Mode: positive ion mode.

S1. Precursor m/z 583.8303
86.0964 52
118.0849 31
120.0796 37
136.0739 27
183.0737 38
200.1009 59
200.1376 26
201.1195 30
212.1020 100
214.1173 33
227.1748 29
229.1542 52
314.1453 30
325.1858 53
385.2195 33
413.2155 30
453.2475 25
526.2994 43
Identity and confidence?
Small ions: 118.0849 C5H12NO2+, 86.0964 C5H12N+. Commonly read as 86.0964 (leucine or isoleucine immonium), though other structures fit. RT 225 s.

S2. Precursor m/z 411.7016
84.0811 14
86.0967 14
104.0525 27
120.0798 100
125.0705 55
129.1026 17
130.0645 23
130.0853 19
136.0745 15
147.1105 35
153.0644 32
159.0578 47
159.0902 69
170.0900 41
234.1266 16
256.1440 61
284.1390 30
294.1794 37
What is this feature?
Small ions: 159.0902 C10H11N2+, 130.0853 C6H12NO2+, 130.0645 C9H8N+, 125.0705 C6H9N2O+. Commonly read as 159.0902 (tryptophan immonium), 130.0645 (indole methylene), though other structures fit. RT 227 s.

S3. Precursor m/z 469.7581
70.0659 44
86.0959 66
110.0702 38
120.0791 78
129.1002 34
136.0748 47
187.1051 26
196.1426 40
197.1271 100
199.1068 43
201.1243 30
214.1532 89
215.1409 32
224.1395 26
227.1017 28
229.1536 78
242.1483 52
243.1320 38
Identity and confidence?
Small ions: 136.0748 C8H10NO+, 110.0702 C5H8N3+, 86.0959 C5H12N+. Commonly read as 136.0748 (tyrosine immonium), 110.0702 (histidine immonium), 86.0959 (leucine or isoleucine immonium), though other structures fit. RT 206 s.

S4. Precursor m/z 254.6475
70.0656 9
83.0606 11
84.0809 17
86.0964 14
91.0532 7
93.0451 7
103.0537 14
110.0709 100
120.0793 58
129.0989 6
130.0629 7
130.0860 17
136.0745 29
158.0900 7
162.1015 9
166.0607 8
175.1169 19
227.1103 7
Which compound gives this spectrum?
No annotation. RT 172 s.

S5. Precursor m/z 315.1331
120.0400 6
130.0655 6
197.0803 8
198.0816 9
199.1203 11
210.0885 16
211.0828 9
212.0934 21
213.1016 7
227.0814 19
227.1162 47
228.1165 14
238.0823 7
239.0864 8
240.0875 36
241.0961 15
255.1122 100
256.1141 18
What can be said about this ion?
Ion C17H19N2O4+, likely [M+H]+ of C17H18N2O4; structure open. Confidence 0.78. RT 261 s.
Annotated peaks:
  197.0803 C10H13O4+
  212.0934 C13H12N2O+•
  213.1016 C13H13N2O+
  227.1162 C14H15N2O+
  240.0875 C14H12N2O2+•
  241.0961 C14H13N2O2+
  255.1122 C15H15N2O2+

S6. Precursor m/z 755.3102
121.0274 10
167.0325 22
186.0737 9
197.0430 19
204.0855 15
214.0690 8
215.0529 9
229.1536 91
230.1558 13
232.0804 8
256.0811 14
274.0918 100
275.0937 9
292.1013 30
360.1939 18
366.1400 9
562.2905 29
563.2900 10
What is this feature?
No annotation. RT 178 s.

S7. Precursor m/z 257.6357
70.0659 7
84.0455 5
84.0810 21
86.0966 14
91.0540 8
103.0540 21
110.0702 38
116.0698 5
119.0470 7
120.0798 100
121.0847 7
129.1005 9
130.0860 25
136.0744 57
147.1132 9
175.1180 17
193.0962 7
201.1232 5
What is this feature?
Not annotated. RT 175 s.

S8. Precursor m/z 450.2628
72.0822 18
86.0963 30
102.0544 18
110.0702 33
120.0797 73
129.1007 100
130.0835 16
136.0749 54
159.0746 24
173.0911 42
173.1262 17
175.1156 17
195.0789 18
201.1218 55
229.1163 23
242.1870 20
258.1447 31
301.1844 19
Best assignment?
Small ions: 173.0911 C7H13N2O3+, 136.0749 C8H10NO+, 110.0702 C5H8N3+, 102.0544 C4H8NO2+, 86.0963 C5H12N+. Commonly read as 136.0749 (tyrosine immonium), 110.0702 (histidine immonium), 86.0963 (leucine or isoleucine immonium), though other structures fit. RT 185 s.

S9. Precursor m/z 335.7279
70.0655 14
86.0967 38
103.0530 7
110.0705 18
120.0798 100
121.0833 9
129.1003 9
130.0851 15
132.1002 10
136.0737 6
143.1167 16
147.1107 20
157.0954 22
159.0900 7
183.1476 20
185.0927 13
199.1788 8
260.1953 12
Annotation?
Small ions: 110.0705 C5H8N3+, 103.0530 C8H7+. Commonly read as 110.0705 (histidine immonium), though other structures fit. RT 204 s.

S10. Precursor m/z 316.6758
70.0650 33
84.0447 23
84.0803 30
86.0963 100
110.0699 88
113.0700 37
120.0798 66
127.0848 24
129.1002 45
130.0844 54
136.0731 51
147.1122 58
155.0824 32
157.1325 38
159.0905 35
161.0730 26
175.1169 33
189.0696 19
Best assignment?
Small ions: 113.0700 C5H9N2O+, 110.0699 C5H8N3+, 86.0963 C5H12N+, 84.0803 C5H10N+, 70.0650 C4H8N+. Commonly read as 110.0699 (histidine immonium), 86.0963 (leucine or isoleucine immonium), 84.0803 (lysine or pipecolate immonium), though other structures fit. RT 182 s.

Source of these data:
Sample origin: Mus musculus
Instrument: impact
Preparation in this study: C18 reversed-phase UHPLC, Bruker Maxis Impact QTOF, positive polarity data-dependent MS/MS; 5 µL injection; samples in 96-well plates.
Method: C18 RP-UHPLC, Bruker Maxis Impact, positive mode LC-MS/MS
Keywords: GNPS, Metabolomics, mus musculus
Repository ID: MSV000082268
